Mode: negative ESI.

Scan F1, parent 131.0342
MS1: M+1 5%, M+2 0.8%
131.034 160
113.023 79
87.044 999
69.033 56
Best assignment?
[M-H]- of C5H8O4; best candidate, uncertain: Glutaric acid, O=C(O)CCCC(=O)O. Elutes at 46 s. Collision energy 57.
Candidates for C5H8O4 [M-H]-, with the chance of each: Glutaric acid, O=C(O)CCCC(=O)O (0.65); Methylsuccinic acid, CC(CC(=O)O)C(=O)O (0.04); 2-hydroxy-2-methyl-3-oxobutanoic acid, CC(=O)C(C)(O)C(=O)O (0.03); other (0.28)
Fragment ions: 69.033: C4H5O- (CH2O3 lost); 87.044: C4H7O2- (CO2 lost); 113.023: C5H5O3- (H2O lost); 131.034: precursor

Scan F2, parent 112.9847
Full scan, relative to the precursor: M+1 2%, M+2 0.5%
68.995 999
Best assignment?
[M-H]- of C2HF3O2, probably Trifluoroacetic acid, O=C(O)C(F)(F)F. Likely class: Carboxylic acids and derivatives. This scan alone may not settle the call. Elutes at 46 s. Collision energy 57.
Candidates for C2HF3O2 [M-H]-, with the chance of each: Trifluoroacetic acid, O=C(O)C(F)(F)F (0.78); other (0.22)
Fragment ions: 68.995: CF3- (CO2 lost)

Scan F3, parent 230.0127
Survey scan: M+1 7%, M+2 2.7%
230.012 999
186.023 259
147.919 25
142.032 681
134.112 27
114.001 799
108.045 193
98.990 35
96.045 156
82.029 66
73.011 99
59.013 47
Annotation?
[M-H]- of C8H9NO5S; best candidate, uncertain: O=C(O)C1CSC2(C(=O)O)CCC(=O)N12. Likely class: Carboxylic acids and derivatives. Elutes at 46 s. Collision energy 57.
Candidates for C8H9NO5S [M-H]-, with the chance of each: O=C(O)C1CSC2(C(=O)O)CCC(=O)N12 (0.54); other (0.46)
Fragment ions: 59.013: C2H3O2-; 73.011: C3H5S-; 82.029: C4H4NO-; 96.045: C5H6NO-; 98.990: C4H3OS-; 108.045: C6H6NO-; 114.001: C4H4NOS-; 142.032: C6H8NOS- (C2O4 lost); 186.023: C7H8NO3S- (CO2 lost); 230.012: precursor

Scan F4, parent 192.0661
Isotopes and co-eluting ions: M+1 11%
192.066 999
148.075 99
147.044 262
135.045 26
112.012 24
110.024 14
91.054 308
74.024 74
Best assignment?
[M-H]- of C10H11NO3, probably N-Formyl-phenylalanine, O=CNC(Cc1ccccc1)C(=O)O. Elutes at 47 s. Collision energy 57.
Candidates for C10H11NO3 [M-H]-, with the chance of each: N-Formyl-phenylalanine, O=CNC(Cc1ccccc1)C(=O)O (0.79); other (0.21)
Fragment ions: 74.024: C2H4NO2- glycinate; 91.054: C7H7-; 110.024: C5H4NO2- (C5H6O lost); 135.045: C8H7O2- (C2H3NO lost); 147.044: C9H7O2- (CH3NO lost); 148.075: C9H10NO- (CO2 lost); 192.066: precursor

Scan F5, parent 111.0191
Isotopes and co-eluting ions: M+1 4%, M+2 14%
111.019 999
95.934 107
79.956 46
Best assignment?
Tentative composition C4H3N2O2-. This scan alone may not settle the call. Elutes at 47 s. Collision energy 57.

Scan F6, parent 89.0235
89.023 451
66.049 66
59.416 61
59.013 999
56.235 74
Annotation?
Tentative composition C3H5O3-. May be an in-source fragment. Elutes at 48 s. Collision energy 57.
Fragment ions: 59.013: C2H3O2- (CH2O lost); 89.023: precursor

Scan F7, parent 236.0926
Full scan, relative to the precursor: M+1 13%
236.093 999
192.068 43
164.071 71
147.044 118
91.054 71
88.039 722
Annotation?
[M-H]- of C12H15NO4; probably N-lactoyl-phenylalanine, CC(O)C(=O)NC(Cc1ccccc1)C(=O)O or a near isomer. Elutes at 48 s. Collision energy 57.
Candidates for C12H15NO4 [M-H]-, with the chance of each: N-lactoyl-phenylalanine, CC(O)C(=O)NC(Cc1ccccc1)C(=O)O (0.48); 1-carboxyethylphenylalanine, CC(NC(Cc1ccccc1)C(=O)O)C(=O)O (0.11); 2-[(2-methoxyacetyl)amino]-3-phenylpropanoic acid, COCC(=O)NC(Cc1ccccc1)C(=O)O (0.03); other (0.38)
Fragment ions: 88.039: C3H6NO2-; 91.054: C7H7-; 147.044: C9H7O2- (C3H7NO2 lost); 164.071: C9H10NO2- (C3H4O2 lost); 236.093: precursor

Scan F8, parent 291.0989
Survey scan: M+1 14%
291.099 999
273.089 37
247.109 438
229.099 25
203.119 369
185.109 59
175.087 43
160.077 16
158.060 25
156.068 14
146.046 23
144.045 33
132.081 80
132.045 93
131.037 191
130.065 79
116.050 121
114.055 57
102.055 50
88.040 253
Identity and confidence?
Tentative composition C14H15N2O5-. Elutes at 49 s. Collision energy 57.
Fragment ions: 88.040: C3H6NO2-; 102.055: C4H8NO2-; 114.055: C5H8NO2-; 116.050: C8H6N-; 130.065: C9H8N-; 132.045: C8H6NO-; 132.081: C9H10N-; 144.045: C9H6NO-; 146.046: C5H8NO4-; 158.060: C10H8NO-; 175.087: C10H11N2O-; 185.109: C12H13N2-; 203.119: C12H15N2O- (C2O4 lost); 247.109: C13H15N2O3- (CO2 lost); 291.099: precursor

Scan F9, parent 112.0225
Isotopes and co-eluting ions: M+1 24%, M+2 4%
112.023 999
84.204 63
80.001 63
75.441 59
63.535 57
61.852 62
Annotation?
Tentative composition C4H3N2O2-. The selected precursor is its M+1 isotope peak. Elutes at 49 s. Collision energy 57.

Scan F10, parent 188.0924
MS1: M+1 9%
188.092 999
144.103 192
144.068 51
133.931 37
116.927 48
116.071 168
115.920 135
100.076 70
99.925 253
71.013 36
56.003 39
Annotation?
Ion C8H14NO4-, likely [M-H]- of C8H15NO4; structure open. Elutes at 50 s. Collision energy 57.

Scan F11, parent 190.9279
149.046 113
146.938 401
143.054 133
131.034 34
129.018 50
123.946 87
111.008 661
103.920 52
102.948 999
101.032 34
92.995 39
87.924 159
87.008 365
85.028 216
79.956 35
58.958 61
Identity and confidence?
Likely inorganic or metal-containing ion. The spectrum may be mixed. Elutes at 50 s. Collision energy 57.

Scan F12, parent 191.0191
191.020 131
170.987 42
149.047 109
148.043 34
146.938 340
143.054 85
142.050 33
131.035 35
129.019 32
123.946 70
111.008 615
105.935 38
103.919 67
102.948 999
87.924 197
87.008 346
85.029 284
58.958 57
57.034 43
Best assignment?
The ion is C6H7O7-. This scan alone may not settle the call. Much of the strong signal is not assigned to this ion. The spectrum may be mixed. Elutes at 50 s. Collision energy 57.

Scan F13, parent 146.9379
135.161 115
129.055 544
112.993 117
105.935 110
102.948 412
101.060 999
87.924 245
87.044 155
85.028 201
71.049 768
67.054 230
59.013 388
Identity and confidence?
Likely inorganic or metal-containing ion. This scan alone may not settle the call. The spectrum may be mixed. Elutes at 51 s. Collision energy 57.

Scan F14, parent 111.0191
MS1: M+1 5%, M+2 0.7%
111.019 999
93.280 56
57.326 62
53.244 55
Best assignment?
Tentative composition C4H3N2O2-. This scan alone may not settle the call. Elutes at 51 s. Collision energy 57.

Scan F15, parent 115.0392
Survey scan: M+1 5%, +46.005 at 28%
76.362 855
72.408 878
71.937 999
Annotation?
The ion is C5H7O3-. This scan alone may not settle the call. Much of the strong signal is not assigned to this ion. Elutes at 51 s. Collision energy 57.

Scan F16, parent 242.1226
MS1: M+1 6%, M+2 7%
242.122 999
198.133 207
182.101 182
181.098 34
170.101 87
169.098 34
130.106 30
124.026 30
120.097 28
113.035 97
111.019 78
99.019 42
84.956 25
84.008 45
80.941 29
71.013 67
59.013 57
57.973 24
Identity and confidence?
The ion is C11H17N2O4-. The selected precursor is its M+1 isotope peak. Elutes at 51 s. Collision energy 57.

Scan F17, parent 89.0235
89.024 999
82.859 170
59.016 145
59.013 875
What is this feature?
Ion C3H5O3-, likely [M-H]- of C3H6O3; structure open. This scan alone may not settle the call. Elutes at 52 s. Collision energy 57.
Candidates for C3H6O3 [M-H]-, with the chance of each: 3-hydroxypropionic acid, O=C(O)CCO (0.05); Methoxyacetic acid, COCC(=O)O (0.03); 3-(hydroxymethyl)oxiran-2-ol, OCC1OC1O (0.03); other (0.89)
Fragment ions: 59.013: C2H3O2- (CH2O lost); 89.024: precursor

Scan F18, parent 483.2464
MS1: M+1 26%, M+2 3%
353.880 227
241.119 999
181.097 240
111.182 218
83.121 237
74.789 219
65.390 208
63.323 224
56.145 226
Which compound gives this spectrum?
Tentative composition C22H35N4O8-. This ion alone may not settle the call. Much of the strong signal is not assigned to this ion. Elutes at 52 s. Collision energy 57.

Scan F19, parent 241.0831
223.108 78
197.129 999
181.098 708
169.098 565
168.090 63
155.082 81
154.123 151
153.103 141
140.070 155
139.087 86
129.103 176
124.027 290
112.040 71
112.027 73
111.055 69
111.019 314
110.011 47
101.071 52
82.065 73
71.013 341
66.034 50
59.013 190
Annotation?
Tentative composition C8H18O6P-. This ion alone may not settle the call. The spectrum may be mixed. Elutes at 52 s. Collision energy 57.

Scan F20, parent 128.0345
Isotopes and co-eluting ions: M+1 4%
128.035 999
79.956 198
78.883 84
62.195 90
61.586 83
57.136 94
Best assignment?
The ion is C5H6NO3-. This scan alone may not settle the call. Elutes at 53 s. Collision energy 57.

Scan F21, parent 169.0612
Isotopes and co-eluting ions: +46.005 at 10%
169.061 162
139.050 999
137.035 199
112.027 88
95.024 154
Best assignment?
Tentative composition C7H9N2O3-. Elutes at 54 s. Collision energy 57.
Fragment ions: 95.024: C4H3N2O- (C3H6O2 lost); 137.035: C6H5N2O2- (CH4O lost); 139.050: C6H7N2O2- (CH2O lost); 169.061: precursor

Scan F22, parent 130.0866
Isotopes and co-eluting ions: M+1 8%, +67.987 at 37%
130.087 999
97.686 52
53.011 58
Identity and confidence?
Tentative composition C6H12NO2-. This scan alone may not settle the call. Elutes at 54 s. Collision energy 57.

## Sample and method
Instrument: Thermo Q Exactive HF hybrid Orbitrap
Preparation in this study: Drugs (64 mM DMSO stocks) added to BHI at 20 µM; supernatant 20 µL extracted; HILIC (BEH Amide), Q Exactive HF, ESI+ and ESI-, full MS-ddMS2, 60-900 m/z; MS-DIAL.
Medium: Brain Heart Infusion
Dose: 20 µM
Material: bacterial growth medium
Treatment: Sumatriptansuccinate
Run type: medium control
Title: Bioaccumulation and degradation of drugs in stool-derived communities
